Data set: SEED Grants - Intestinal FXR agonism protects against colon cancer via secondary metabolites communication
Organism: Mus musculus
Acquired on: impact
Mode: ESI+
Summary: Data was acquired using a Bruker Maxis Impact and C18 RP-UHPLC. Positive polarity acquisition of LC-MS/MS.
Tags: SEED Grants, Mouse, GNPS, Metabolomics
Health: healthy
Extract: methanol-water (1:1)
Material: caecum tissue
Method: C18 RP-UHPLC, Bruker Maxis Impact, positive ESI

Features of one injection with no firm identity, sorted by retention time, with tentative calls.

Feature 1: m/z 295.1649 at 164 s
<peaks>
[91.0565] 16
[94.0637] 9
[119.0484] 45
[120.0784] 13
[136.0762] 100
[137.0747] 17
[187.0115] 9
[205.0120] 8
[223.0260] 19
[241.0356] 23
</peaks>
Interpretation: [M+H]+ of C15H22N2O4; a weak lead is H-Leu-Tyr-OH, CC(C)CC(N)C(=O)NC(Cc1ccc(O)cc1)C(=O)O or something close to it. Likely class: Carboxylic acids and derivatives.
Peaks:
  136.0762 C8H10NO+
  119.0484 C8H7O+

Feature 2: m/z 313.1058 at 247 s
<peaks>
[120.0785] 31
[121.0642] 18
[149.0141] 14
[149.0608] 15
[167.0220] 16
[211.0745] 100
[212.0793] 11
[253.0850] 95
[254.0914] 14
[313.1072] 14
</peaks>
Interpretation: Ion formula probably C18H17O5+. A better scan would help confirm this.
Peaks:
  313.1072 C18H17O5+ (precursor)
  253.0850 C16H13O3+ (loss of C2H4O2)
  211.0745 C14H11O2+
  121.0642 C8H9O+

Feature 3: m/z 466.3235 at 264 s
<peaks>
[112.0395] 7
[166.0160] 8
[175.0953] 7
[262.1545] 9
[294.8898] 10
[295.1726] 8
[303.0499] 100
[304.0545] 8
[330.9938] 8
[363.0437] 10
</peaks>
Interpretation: Small ions: 112.0395 C5H6NO2+.

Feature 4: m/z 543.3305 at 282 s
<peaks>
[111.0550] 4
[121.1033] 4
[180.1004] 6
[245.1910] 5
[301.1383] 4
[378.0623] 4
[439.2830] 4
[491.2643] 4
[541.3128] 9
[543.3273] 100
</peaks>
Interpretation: Ion formula probably C30H48NaO7+. A better scan would help confirm this.

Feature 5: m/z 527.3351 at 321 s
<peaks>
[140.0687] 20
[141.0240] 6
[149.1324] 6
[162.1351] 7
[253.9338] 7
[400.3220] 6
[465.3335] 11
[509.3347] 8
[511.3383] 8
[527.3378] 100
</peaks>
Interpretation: Small ions: 149.1324 C11H17+.

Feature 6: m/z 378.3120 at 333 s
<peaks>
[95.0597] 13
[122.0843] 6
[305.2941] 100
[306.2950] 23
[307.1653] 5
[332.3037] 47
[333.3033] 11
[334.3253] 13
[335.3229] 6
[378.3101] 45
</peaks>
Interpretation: Small ions: 95.0597 C5H7N2+. Tentative formulas, best first: C22H40N3O2+ (score 0.12, explains 33%).

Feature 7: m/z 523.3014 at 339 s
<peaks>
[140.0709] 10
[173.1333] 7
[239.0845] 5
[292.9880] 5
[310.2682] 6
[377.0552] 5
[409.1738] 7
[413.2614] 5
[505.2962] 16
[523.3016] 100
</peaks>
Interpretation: Ion formula probably C30H44NaO6+. A better scan would help confirm this.

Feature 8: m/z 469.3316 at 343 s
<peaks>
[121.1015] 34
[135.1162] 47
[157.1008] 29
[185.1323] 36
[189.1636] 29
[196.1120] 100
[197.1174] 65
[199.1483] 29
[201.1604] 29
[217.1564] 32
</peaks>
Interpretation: The ion is C30H45O4+.

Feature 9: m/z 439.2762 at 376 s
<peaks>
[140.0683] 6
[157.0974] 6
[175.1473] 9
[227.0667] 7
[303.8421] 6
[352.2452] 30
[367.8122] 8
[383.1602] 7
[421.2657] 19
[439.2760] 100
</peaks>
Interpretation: Ion formula probably C21H40N2NaO6+. A better scan would help confirm this.

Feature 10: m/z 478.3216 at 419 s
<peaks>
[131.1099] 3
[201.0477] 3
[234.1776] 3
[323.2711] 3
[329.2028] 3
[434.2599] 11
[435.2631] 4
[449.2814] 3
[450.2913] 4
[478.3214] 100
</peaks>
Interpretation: Ion formula probably C33H40N3+.

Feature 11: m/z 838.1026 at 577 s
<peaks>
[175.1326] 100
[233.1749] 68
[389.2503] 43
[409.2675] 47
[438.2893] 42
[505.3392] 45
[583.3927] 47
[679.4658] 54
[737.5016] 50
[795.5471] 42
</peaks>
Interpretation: Unknown.

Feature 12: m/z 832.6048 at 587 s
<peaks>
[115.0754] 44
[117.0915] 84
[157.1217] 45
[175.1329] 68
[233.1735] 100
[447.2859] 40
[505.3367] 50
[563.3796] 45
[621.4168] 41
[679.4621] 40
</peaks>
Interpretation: Small ions: 157.1217 C9H17O2+, 115.0754 C6H11O2+.

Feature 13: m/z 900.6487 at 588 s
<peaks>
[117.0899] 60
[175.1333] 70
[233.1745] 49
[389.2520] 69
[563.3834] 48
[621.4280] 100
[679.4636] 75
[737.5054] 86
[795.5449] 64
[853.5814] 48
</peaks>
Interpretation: Unknown.

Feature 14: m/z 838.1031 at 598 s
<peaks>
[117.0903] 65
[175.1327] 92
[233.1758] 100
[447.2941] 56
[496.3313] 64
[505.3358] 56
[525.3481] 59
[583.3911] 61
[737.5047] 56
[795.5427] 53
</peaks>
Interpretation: No confident match or formula.

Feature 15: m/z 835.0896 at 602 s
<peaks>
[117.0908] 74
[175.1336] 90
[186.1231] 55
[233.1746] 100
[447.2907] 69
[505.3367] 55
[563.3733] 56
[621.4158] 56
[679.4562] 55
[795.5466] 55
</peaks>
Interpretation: Small ions: 117.0908 C6H13O2+.

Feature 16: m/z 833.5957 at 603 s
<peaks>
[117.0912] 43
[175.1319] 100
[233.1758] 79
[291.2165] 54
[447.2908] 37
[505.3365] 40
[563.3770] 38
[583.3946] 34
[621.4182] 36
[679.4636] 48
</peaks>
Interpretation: Small ions: 117.0912 C6H13O2+.

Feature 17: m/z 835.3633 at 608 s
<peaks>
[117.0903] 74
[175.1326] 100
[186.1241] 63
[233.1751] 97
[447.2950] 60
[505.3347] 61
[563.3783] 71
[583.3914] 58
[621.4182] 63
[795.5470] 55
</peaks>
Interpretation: No annotation.

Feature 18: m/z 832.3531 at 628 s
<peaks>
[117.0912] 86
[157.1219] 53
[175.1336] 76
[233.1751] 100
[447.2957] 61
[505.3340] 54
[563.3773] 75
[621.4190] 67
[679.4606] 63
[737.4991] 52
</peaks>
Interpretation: Small ions: 157.1219 C9H17O2+, 117.0912 C6H13O2+.

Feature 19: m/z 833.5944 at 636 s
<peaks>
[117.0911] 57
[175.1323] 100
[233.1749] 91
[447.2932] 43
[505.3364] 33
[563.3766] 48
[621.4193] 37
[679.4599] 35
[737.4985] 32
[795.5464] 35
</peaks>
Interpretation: Small ions: 117.0911 C6H13O2+.

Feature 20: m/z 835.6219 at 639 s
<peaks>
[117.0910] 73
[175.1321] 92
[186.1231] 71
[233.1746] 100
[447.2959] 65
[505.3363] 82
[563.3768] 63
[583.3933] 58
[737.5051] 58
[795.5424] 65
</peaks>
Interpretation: Small ions: 117.0910 C6H13O2+.

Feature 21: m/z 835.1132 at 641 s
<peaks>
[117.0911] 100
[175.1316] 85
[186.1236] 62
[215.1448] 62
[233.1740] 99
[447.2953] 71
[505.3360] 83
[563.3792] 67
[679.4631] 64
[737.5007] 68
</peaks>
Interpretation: Small ions: 117.0911 C6H13O2+.

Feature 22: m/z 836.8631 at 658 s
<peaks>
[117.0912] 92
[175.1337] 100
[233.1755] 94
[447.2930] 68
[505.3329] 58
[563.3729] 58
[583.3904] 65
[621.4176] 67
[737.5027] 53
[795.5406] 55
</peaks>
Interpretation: Small ions: 117.0912 C6H13O2+.

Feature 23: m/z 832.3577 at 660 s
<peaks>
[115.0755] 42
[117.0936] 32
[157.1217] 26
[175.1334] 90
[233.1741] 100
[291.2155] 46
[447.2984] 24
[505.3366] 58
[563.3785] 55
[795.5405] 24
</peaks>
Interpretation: Small ions: 157.1217 C9H17O2+, 115.0755 C6H11O2+.

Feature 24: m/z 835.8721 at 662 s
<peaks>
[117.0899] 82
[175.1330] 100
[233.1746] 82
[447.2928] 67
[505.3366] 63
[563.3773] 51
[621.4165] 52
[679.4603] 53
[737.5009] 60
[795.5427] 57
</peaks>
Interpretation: No confident match or formula.

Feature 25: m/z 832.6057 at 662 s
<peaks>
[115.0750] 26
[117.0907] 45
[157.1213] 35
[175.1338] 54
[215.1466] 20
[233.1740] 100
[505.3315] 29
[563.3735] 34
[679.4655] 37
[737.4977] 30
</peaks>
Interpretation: Small ions: 117.0907 C6H13O2+, 115.0750 C6H11O2+.

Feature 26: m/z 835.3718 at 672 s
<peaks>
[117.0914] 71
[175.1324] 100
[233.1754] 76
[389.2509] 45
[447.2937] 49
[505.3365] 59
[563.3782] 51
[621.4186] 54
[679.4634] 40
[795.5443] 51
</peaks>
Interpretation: Not annotated.

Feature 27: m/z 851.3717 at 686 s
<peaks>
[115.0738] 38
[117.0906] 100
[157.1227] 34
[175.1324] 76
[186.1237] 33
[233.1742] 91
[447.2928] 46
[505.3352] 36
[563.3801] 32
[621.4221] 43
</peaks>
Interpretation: Small ions: 117.0906 C6H13O2+.

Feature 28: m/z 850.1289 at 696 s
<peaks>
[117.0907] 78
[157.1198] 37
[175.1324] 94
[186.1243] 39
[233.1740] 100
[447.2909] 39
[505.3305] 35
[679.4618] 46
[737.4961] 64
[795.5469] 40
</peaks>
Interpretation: Small ions: 117.0907 C6H13O2+.

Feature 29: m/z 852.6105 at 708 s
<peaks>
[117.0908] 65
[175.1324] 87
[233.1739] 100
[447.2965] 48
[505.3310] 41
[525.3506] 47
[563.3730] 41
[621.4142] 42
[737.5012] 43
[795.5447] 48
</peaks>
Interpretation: Small ions: 117.0908 C6H13O2+.

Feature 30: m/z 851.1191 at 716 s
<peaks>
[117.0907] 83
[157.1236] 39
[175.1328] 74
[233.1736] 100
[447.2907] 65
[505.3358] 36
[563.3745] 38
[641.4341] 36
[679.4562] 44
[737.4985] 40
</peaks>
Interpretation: Small ions: 117.0907 C6H13O2+.
